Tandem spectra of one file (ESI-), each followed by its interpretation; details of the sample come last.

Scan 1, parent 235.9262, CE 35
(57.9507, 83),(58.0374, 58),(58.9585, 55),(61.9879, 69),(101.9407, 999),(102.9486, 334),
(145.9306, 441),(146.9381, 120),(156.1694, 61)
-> Likely inorganic or metal-containing ion. RT = 12.7 min

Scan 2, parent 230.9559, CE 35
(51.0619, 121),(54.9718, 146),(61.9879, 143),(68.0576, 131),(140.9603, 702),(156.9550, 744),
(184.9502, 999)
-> Likely inorganic or metal-containing ion. A better scan would help confirm this. RT = 12.7 min

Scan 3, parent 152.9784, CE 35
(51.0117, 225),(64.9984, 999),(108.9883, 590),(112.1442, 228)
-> Likely inorganic or metal-containing ion. A better scan would help confirm this. RT = 12.7 min

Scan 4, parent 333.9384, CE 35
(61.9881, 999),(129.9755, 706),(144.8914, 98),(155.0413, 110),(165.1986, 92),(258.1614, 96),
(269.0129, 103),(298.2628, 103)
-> Likely salt cluster ion: C4NO7F6Na2-. A better scan would help confirm this. RT = 12.7 min

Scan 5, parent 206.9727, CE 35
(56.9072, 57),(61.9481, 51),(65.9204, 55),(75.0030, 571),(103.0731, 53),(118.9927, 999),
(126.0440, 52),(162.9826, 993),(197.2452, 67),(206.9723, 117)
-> Likely inorganic or metal-containing ion. A better scan would help confirm this. RT = 12.7 min

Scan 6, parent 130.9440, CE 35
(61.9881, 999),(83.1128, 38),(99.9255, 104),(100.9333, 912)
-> Likely inorganic or metal-containing ion. The spectrum may be mixed. RT = 12.7 min

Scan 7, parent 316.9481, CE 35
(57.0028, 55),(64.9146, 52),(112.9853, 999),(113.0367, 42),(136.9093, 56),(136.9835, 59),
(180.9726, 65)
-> Likely inorganic or metal-containing ion. RT = 12.7 min

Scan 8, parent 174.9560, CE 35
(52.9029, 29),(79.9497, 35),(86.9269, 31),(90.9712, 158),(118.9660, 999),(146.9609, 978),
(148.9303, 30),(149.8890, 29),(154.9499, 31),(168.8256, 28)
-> Likely calcium adduct ion: CaC3H3O6-. RT = 12.7 min

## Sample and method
Source: Vibrio cholerae
Acquired on: Thermo Fusion Orbitrap
Study design: Vibrio cholerae wild type and mutants lacking (p)ppGpp synthesis/hydrolysis genes and/or dksA were profiled by untargeted metabolomics to understand increased beta-lactam sensitivity. Mutant metabolomes are compared with the wild type N16961 to find changes in cell wall and membrane metabolites.
Run details: material: bacterial cells; strain: N16961 background; method: rp neg; sample source: Bacterial origin; factor: mutanat
Project: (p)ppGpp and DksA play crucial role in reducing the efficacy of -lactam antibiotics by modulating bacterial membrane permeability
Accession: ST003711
